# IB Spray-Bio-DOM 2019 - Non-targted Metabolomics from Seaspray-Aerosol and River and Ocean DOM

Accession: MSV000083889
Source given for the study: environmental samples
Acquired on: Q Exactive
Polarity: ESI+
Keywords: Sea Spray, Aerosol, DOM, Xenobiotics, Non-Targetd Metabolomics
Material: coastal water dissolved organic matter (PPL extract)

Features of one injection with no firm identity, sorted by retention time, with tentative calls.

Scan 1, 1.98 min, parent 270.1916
253.129:45 252.087:55 235.118:88 217.107:36 207.123:33 206.081:37 193.107:146[C8H17O5+ (loss of C3H11NO)] 175.097:999[C8H15O4+ (loss of C3H13NO2)] 163.097:86 151.097:145[C6H15O4+ (loss of C5H13NO2)] 133.086:158 131.070:74[C6H11O3+ (loss of C5H17NO3)] 129.055:66[C6H9O3+ (loss of C5H19NO3)] 107.070:69[C4H11O3+ (loss of C7H17NO3)] 103.039:96[C4H7O3+ (loss of C7H21NO3)] 101.060:35 89.060:267[C4H9O2+ (loss of C7H19NO4)] 87.044:538[C4H7O2+ (loss of C7H21NO4)]
Assignment: Ion C11H28NO6+, likely [M+NH4]+ of C11H24O6; structure open. A better scan would help confirm this. Estimated probability 0.74.

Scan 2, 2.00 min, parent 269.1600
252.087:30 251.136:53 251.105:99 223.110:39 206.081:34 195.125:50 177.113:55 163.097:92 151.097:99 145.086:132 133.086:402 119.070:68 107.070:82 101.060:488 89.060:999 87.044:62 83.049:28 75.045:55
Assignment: Ranked ion formulas (unconfirmed): C11H25O7+ (76% of fragment height). If right, neutral C11H24O7, [M+H]+. If C11H25O7+: fragment formulas: 163.097 C7H15O4+, 151.097 C6H15O4+, 145.086 C7H13O3+, 119.070 C5H11O3+, 107.070 C4H11O3+, 101.060 C5H9O2+, 89.060 C4H9O2+, 87.044 C4H7O2+, 75.045 C3H7O2+.

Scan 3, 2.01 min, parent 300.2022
283.175:23 283.138:28 282.193:32 282.126:47 265.129:95 247.118:23 237.134:163[C10H21O6+ (loss of C2H9NO)] 219.123:348[C10H19O5+ (loss of C2H11NO2)] 175.097:41 163.097:26 159.066:28 151.097:54[C6H15O4+ (loss of C6H15NO3)] 133.086:52 131.071:282[C6H11O3+ (loss of C6H19NO4)] 103.039:63[C4H7O3+ (loss of C8H23NO4)] 89.060:110[C4H9O2+] 87.044:999[C4H7O2+]
Assignment: Tentatively Hexaethylene glycol, OCCOCCOCCOCCOCCOCCO or a related isomer (C12H26O7, [M+NH4]+). Estimated probability 0.59.
Structure candidates for C12H26O7 [M+NH4]+, most likely first: Hexaethylene glycol, OCCOCCOCCOCCOCCOCCO 30%; none of these 70%
